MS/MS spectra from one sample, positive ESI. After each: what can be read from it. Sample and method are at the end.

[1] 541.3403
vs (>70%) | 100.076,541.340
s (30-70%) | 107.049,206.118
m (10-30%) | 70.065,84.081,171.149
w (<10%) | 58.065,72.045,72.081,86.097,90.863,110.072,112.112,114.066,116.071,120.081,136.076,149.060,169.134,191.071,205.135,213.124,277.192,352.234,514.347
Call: Tentative composition C30H45N4O5+. Retention 3.9 min.
Peak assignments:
- 58.065 = C3H8N+
- 70.065 = C4H8N+
- 72.045 = C3H6NO+
- 72.081 = C4H10N+
- 84.081 = C5H10N+
- 86.097 = C5H12N+
- 100.076 = C5H10NO+
- 107.049 = C7H7O+
- 112.112 = C7H14N+
- 116.071 = C5H10NO2+
- 120.081 = C8H10N+
- 136.076 = C8H10NO+
- 149.060 = C9H9O2+
- 171.149 = C9H19N2O+
- 191.071 = C11H11O3+
- 206.118 = C12H16NO2+
- 277.192 = C16H25N2O2+
- 541.340 = precursor

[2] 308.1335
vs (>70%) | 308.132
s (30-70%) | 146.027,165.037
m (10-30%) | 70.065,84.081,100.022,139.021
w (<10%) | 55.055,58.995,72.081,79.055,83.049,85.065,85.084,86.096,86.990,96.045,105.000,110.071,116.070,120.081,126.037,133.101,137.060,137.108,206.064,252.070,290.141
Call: Precursor loses C4H8 to 252.070. Low-mass fragments fit 137.060 C8H9O2+, 133.101 C10H13+, 120.081 C8H10N+, 116.070 C5H10NO2+, 110.071 C5H8N3+, 96.045 C5H6NO+, 86.096 C5H12N+, 85.065 C5H9O+, 84.081 C5H10N+, 83.049 C5H7O+, 79.055 C6H7+, 72.081 C4H10N+, 70.065 C4H8N+, 55.055 C4H7+. Retention 3.7 min.

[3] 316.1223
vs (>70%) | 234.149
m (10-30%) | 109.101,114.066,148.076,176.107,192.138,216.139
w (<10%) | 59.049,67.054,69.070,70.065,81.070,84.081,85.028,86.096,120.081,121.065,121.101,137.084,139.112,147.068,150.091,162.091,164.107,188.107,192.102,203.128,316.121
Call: Candidate ion formulas, none certain: C14H22NO5S+, score 0.82. If right, neutral C14H21NO5S, [M+H]+. Under C14H22NO5S+: fragments: 234.149 C14H20NO2+, 216.139 C14H18NO+, 203.128 C10H19O4+, 192.138 C12H18NO+, 188.107 C12H14NO+, 176.107 C11H14NO+, 150.091 C9H12NO+, 148.076 C9H10NO+, 109.101 C8H13+, 86.096 C5H12N+, 85.028 C4H5O2+, 84.081 C5H10N+, 70.065 C4H8N+, 59.049 C3H7O+. Retention 3.9 min.

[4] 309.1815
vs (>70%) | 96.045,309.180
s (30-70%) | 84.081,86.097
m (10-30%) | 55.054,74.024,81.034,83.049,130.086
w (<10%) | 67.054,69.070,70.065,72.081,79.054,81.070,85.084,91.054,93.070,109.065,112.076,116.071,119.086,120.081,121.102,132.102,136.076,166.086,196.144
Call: Tentative composition C16H25N2O4+. This scan alone may not settle the call. Retention 3.9 min.
Peak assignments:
- 55.054 = C4H7+
- 67.054 = C5H7+
- 69.070 = C5H9+
- 70.065 = C4H8N+
- 72.081 = C4H10N+
- 74.024 = C2H4NO2+
- 79.054 = C6H7+
- 81.034 = C5H5O+
- 81.070 = C6H9+
- 83.049 = C5H7O+
- 84.081 = C5H10N+
- 86.097 = C5H12N+
- 91.054 = C7H7+
- 93.070 = C7H9+
- 96.045 = C5H6NO+
- 109.065 = C7H9O+
- 112.076 = C6H10NO+
- 116.071 = C5H10NO2+
- 119.086 = C9H11+
- 120.081 = C8H10N+
- 130.086 = C6H12NO2+
- 132.102 = C6H14NO2+
- 136.076 = C8H10NO+
- 166.086 = C9H12NO2+
- 309.180 = precursor

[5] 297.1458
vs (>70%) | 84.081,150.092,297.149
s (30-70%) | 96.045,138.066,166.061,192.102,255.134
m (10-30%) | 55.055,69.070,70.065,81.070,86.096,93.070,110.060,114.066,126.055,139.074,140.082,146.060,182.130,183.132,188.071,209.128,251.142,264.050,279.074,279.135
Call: Precursor loses H2O to 279.135, C2H2O to 255.134. Low-mass fragments fit 150.092 C9H12NO+, 138.066 C6H8N3O+, 126.055 C6H8NO2+, 114.066 C4H8N3O+, 110.060 C6H8NO+, 96.045 C5H6NO+, 93.070 C7H9+, 86.096 C5H12N+, 84.081 C5H10N+, 81.070 C6H9+, 70.065 C4H8N+, 69.070 C5H9+, 55.055 C4H7+. Retention 3.9 min.

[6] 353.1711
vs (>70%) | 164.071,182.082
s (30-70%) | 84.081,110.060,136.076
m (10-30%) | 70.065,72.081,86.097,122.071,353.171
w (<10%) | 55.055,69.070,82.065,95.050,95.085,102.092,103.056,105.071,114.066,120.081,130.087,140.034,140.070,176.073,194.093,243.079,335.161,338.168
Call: Tentative composition C17H25N2O6+. This scan alone may not settle the call. Retention 3.8 min.
Peak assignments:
- 55.055 = C4H7+
- 69.070 = C5H9+
- 70.065 = C4H8N+
- 72.081 = C4H10N+
- 82.065 = C5H8N+
- 84.081 = C5H10N+
- 86.097 = C5H12N+
- 95.050 = C6H7O+
- 95.085 = C7H11+
- 102.092 = C5H12NO+
- 105.071 = C8H9+
- 110.060 = C6H8NO+
- 120.081 = C8H10N+
- 130.087 = C6H12NO2+
- 136.076 = C8H10NO+
- 140.034 = C6H6NO3+
- 140.070 = C7H10NO2+
- 164.071 = C9H10NO2+
- 182.082 = C9H12NO3+
- 335.161 = C17H23N2O5+ (loss of H2O)
- 353.171 = precursor

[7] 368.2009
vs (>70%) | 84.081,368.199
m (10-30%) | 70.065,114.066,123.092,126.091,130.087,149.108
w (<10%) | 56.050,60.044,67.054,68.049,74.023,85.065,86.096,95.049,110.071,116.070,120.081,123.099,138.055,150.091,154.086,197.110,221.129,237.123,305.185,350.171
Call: Candidate ion formulas, none certain: C18H30N3O3S+, score 0.63. If right, neutral C18H29N3O3S, [M+H]+. Under C18H30N3O3S+: main product ions: 197.110 C10H17N2S+, 150.091 C9H12NO+, 149.108 C9H13N2+, 130.087 C6H12NO2+, 126.091 C7H12NO+, 123.092 C7H11N2+, 120.081 C8H10N+, 114.066 C4H8N3O+, 110.071 C5H8N3+, 95.049 C6H7O+, 86.096 C5H12N+, 85.065 C5H9O+, 84.081 C5H10N+, 74.023 C2H4NO2+, 70.065 C4H8N+, 67.054 C5H7+, 56.050 C3H6N+. Retention 3.8 min.

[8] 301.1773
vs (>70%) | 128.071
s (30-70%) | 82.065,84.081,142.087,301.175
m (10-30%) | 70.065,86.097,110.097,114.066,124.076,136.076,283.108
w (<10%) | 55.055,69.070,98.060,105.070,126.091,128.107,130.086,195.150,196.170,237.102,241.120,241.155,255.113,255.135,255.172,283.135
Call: Ion C14H25N2O5+, likely [M+H]+ of C14H24N2O5; structure open. Retention 3.8 min.
Peak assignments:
- 55.055 = C4H7+
- 69.070 = C5H9+
- 70.065 = C4H8N+
- 82.065 = C5H8N+
- 84.081 = C5H10N+
- 86.097 = C5H12N+
- 98.060 = C5H8NO+
- 105.070 = C8H9+
- 110.097 = C7H12N+
- 124.076 = C7H10NO+
- 126.091 = C7H12NO+
- 128.071 = C6H10NO2+
- 128.107 = C7H14NO+
- 130.086 = C6H12NO2+
- 136.076 = C8H10NO+
- 142.087 = C7H12NO2+
- 195.150 = C11H19N2O+
- 196.170 = C12H22NO+
- 241.120 = C11H17N2O4+ (loss of C3H8O)
- 241.155 = C12H21N2O3+ (loss of C2H4O2)
- 255.135 = C12H19N2O4+ (loss of C2H6O)
- 301.175 = precursor

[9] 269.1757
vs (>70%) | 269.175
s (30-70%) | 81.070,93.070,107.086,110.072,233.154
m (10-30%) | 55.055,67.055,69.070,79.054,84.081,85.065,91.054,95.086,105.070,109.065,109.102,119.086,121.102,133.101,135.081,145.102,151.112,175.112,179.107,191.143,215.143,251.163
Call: Precursor loses 2 H2O to 233.154, 3 H2O to 215.143. Low-mass fragments fit 151.112 C10H15O+, 135.081 C9H11O+, 133.101 C10H13+, 121.102 C9H13+, 119.086 C9H11+, 110.072 C5H8N3+, 109.102 C8H13+, 109.065 C7H9O+, 107.086 C8H11+, 105.070 C8H9+, 95.086 C7H11+, 93.070 C7H9+, 91.054 C7H7+, 85.065 C5H9O+, 84.081 C5H10N+, 81.070 C6H9+, 79.054 C6H7+, 69.070 C5H9+, 67.055 C5H7+, 55.055 C4H7+. Retention 3.8 min.

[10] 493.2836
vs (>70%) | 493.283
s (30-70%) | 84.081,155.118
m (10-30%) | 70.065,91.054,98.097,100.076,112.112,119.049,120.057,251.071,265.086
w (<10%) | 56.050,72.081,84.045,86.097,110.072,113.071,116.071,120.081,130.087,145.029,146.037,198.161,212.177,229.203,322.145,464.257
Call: Ion C28H37N4O4+, likely [M+H]+ of C28H36N4O4; structure open. Retention 3.8 min.
Peak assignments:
- 56.050 = C3H6N+
- 70.065 = C4H8N+
- 72.081 = C4H10N+
- 84.045 = C4H6NO+
- 84.081 = C5H10N+
- 86.097 = C5H12N+
- 91.054 = C7H7+
- 98.097 = C6H12N+
- 100.076 = C5H10NO+
- 110.072 = C5H8N3+
- 112.112 = C7H14N+
- 113.071 = C5H9N2O+
- 116.071 = C5H10NO2+
- 119.049 = C8H7O+
- 120.057 = C8H8O+•
- 120.081 = C8H10N+
- 130.087 = C6H12NO2+
- 145.029 = C9H5O2+
- 146.037 = C9H6O2+•
- 155.118 = C8H15N2O+
- 198.161 = C10H20N3O+
- 212.177 = C11H22N3O+
- 229.203 = C11H25N4O+
- 251.071 = C16H11O3+
- 265.086 = C17H13O3+
- 322.145 = C20H20NO3+
- 493.283 = precursor
Chance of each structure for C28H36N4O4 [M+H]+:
- O=C1C2c3cc(ccc3OC2c2ccc(O)cc2)C2CC(O)=NCCCN1CCCCNCCCN2, p=24%
- O=C1CC2NCCCNCCCCN(CCCN1)C(=O)C=Cc1ccc(O)c(c1)Oc1ccc2cc1, p=20%
- O=C1CC2NCCCNCCCCN(CCCN1)C(=O)C1c3c(cccc32)OC1c1ccc(O)cc1, p=6%
- O=C1CC2NCCCCNCCCN(CCCN1)C(=O)C1c3cc2ccc3OC1c1ccc(O)cc1, p=3%
- not listed, p=47%

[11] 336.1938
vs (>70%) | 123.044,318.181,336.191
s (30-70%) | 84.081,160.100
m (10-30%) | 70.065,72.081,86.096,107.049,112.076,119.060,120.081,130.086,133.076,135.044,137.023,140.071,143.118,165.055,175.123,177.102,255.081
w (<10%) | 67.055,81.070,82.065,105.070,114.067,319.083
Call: Ion C17H26N3O4+, likely [M+H]+ of C17H25N3O4; structure open. This scan alone may not settle the call. Retention 3.8 min.
Peak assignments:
- 67.055 = C5H7+
- 70.065 = C4H8N+
- 72.081 = C4H10N+
- 81.070 = C6H9+
- 82.065 = C5H8N+
- 84.081 = C5H10N+
- 86.096 = C5H12N+
- 105.070 = C8H9+
- 107.049 = C7H7O+
- 112.076 = C6H10NO+
- 114.067 = C4H8N3O+
- 119.060 = C7H7N2+
- 120.081 = C8H10N+
- 123.044 = C7H7O2+
- 130.086 = C6H12NO2+
- 133.076 = C8H9N2+
- 135.044 = C8H7O2+
- 137.023 = C7H5O3+
- 140.071 = C7H10NO2+
- 143.118 = C7H15N2O+
- 160.100 = C10H12N2+•
- 165.055 = C9H9O3+
- 175.123 = C11H15N2+
- 177.102 = C10H13N2O+
- 318.181 = C17H24N3O3+ (loss of H2O)
- 336.191 = precursor
Chance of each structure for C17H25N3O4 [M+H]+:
- Ala-Val-Phe, CC(N)C(=O)NC(C(=O)NC(Cc1ccccc1)C(=O)O)C(C)C, p=22%
- Gly-Leu-Phe, CC(C)CC(NC(=O)CN)C(=O)NC(Cc1ccccc1)C(=O)O, p=3%
- Val-Ala-Phe, CC(NC(=O)C(N)C(C)C)C(=O)NC(Cc1ccccc1)C(=O)O, p=3%
- not listed, p=72%

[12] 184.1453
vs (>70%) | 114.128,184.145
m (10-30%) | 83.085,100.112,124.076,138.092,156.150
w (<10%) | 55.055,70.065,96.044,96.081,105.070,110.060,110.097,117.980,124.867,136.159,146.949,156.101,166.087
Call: Ion C9H18N3O+, likely [M+H]+ of C9H17N3O; structure open. Class: Carboxylic acids and derivatives. Retention 3.8 min.
Peak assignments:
- 55.055 = C4H7+
- 83.085 = C6H11+
- 100.112 = C6H14N+ (loss of C3H4N2O)
- 110.060 = C6H8NO+ (loss of C3H10N2)
- 110.097 = C7H12N+ (loss of C2H6N2O)
- 114.128 = C7H16N+ (loss of C2H2N2O)
- 124.076 = C7H10NO+ (loss of C2H8N2)
- 138.092 = C8H12NO+ (loss of CH6N2)
- 156.150 = C8H18N3+ (loss of CO)
- 184.145 = precursor
Chance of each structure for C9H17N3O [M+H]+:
- CCCCCC1C(=O)N=C(N)N1C (in silico), p=16%
- not listed, p=84%

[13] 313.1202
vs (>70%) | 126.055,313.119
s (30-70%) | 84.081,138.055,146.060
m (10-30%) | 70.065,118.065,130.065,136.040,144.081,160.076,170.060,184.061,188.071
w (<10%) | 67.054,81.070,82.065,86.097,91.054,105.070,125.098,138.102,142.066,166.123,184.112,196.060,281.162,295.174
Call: Ion C17H17N2O4+, likely [M+H]+ of C17H16N2O4; structure open. Retention 3.8 min.
Peak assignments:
- 67.054 = C5H7+
- 70.065 = C4H8N+
- 81.070 = C6H9+
- 82.065 = C5H8N+
- 84.081 = C5H10N+
- 91.054 = C7H7+
- 105.070 = C8H9+
- 118.065 = C8H8N+
- 126.055 = C6H8NO2+
- 130.065 = C9H8N+
- 136.040 = C7H6NO2+
- 138.055 = C7H8NO2+
- 142.066 = C10H8N+
- 144.081 = C10H10N+
- 146.060 = C9H8NO+
- 160.076 = C10H10NO+
- 170.060 = C11H8NO+
- 184.061 = C8H10NO4+
- 184.112 = C13H14N+
- 188.071 = C11H10NO2+
- 196.060 = C9H10NO4+
- 313.119 = precursor
Chance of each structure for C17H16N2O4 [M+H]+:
- Calipyridone C, Cc1cc(O)cc(=O)n1C(Cc1c[nH]c2ccccc12)C(=O)O, p=52%
- not listed, p=48%

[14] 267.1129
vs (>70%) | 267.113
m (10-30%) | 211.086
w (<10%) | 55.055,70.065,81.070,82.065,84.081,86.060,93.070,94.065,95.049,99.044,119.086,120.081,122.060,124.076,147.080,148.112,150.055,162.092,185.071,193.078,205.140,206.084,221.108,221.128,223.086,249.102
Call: Ion C16H15N2O2+, likely [M+H]+ of C16H14N2O2; structure open. Retention 3.8 min.
Peak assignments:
- 55.055 = C4H7+
- 70.065 = C4H8N+
- 81.070 = C6H9+
- 82.065 = C5H8N+
- 86.060 = C4H8NO+
- 93.070 = C7H9+
- 94.065 = C6H8N+
- 95.049 = C6H7O+
- 99.044 = C5H7O2+
- 119.086 = C9H11+
- 120.081 = C8H10N+
- 122.060 = C7H8NO+
- 124.076 = C7H10NO+
- 150.055 = C8H8NO2+
- 162.092 = C10H12NO+
- 185.071 = C11H9N2O+ (loss of C5H6O)
- 206.084 = C14H10N2+•
- 211.086 = C13H11N2O+ (loss of C3H4O)
- 221.108 = C15H13N2+ (loss of CH2O2)
- 223.086 = C14H11N2O+ (loss of C2H4O)
- 249.102 = C16H13N2O+ (loss of H2O)
- 267.113 = precursor
Chance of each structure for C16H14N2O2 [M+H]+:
- Miroprofen, CC(C(=O)O)c1ccc(-c2cn3ccccc3n2)cc1, p=26%
- not listed, p=74%

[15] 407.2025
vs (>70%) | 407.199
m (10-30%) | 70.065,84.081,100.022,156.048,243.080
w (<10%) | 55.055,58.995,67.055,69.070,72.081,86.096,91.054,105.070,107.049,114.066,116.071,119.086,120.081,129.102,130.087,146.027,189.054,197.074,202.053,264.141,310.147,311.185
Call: Low-mass fragments fit 130.087 C6H12NO2+, 129.102 C6H13N2O+, 120.081 C8H10N+, 119.086 C9H11+, 116.071 C5H10NO2+, 114.066 C4H8N3O+, 105.070 C8H9+, 91.054 C7H7+, 86.096 C5H12N+, 84.081 C5H10N+, 72.081 C4H10N+, 70.065 C4H8N+, 69.070 C5H9+, 67.055 C5H7+, 55.055 C4H7+. Retention 3.7 min.

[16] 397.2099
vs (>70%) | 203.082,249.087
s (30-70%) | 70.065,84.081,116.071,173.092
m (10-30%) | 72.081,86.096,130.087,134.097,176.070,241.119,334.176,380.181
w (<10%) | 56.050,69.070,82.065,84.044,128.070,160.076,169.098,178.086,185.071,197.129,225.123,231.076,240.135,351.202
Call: Ion C18H29N4O6+, likely [M+H]+ of C18H28N4O6; structure open. Class: Polypeptides. This scan alone may not settle the call. Retention 3.8 min.
Peak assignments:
- 56.050 = C3H6N+
- 69.070 = C5H9+
- 70.065 = C4H8N+
- 72.081 = C4H10N+
- 82.065 = C5H8N+
- 84.044 = C4H6NO+
- 84.081 = C5H10N+
- 86.096 = C5H12N+
- 116.071 = C5H10NO2+
- 128.070 = C6H10NO2+
- 130.087 = C6H12NO2+
- 134.097 = C9H12N+
- 160.076 = C10H10NO+
- 169.098 = C8H13N2O2+
- 173.092 = C7H13N2O3+
- 176.070 = C10H10NO2+
- 178.086 = C10H12NO2+
- 185.071 = C11H9N2O+
- 197.129 = C10H17N2O2+
- 203.082 = C11H11N2O2+
- 225.123 = C11H17N2O3+
- 240.135 = C11H18N3O3+
- 241.119 = C11H17N2O4+
- 249.087 = C12H13N2O4+
- 334.176 = C17H24N3O4+ (loss of CH5NO2)
- 351.202 = C17H27N4O4+ (loss of CH2O2)
- 380.181 = C18H26N3O6+ (loss of NH3)
Chance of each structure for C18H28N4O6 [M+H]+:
- CCC(C)C(NC(=O)C1CCC(=O)N1)C(=O)NCC(=O)N1CCCC1C(=O)O (in silico), p=15%
- CC(C)CC(NC(=O)C1CCC(=O)N1)C(=O)NCC(=O)N1CCCC1C(=O)O, p=4%
- not listed, p=81%

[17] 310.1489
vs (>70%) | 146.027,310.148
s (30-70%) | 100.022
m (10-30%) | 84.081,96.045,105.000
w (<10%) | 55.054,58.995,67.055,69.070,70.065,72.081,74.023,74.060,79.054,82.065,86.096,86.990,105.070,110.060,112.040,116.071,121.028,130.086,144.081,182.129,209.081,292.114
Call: Low-mass fragments fit 105.070 C8H9+, 96.045 C5H6NO+, 86.096 C5H12N+, 84.081 C5H10N+, 82.065 C5H8N+, 79.054 C6H7+, 74.060 C3H8NO+, 74.023 C2H4NO2+, 72.081 C4H10N+, 70.065 C4H8N+, 69.070 C5H9+, 67.055 C5H7+. Candidate ion formulas, none certain: C16H24NO3S+, score 0.12. Retention 3.9 min.

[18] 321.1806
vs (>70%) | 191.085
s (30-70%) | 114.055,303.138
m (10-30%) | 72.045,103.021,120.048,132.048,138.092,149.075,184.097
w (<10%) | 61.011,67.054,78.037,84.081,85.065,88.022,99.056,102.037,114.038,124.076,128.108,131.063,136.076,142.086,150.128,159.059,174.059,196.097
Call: Low-mass fragments fit 142.086 C7H12NO2+, 138.092 C8H12NO+, 124.076 C7H10NO+, 114.055 C5H8NO2+, 84.081 C5H10N+, 72.045 C3H6NO+. Retention 3.8 min.

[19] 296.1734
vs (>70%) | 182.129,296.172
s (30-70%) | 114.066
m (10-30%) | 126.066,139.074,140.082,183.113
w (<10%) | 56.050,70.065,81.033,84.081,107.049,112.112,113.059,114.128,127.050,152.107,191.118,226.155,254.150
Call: Low-mass fragments fit 140.082 C6H10N3O+, 126.066 C5H8N3O+, 114.066 C4H8N3O+, 70.065 C4H8N+. Retention 3.7 min.

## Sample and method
Organism or sample type: Mus musculus
MS platform: Q Exactive
Sample: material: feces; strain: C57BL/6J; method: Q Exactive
Project: Hyperglycemic Gut Antibiotic Resilience
Repository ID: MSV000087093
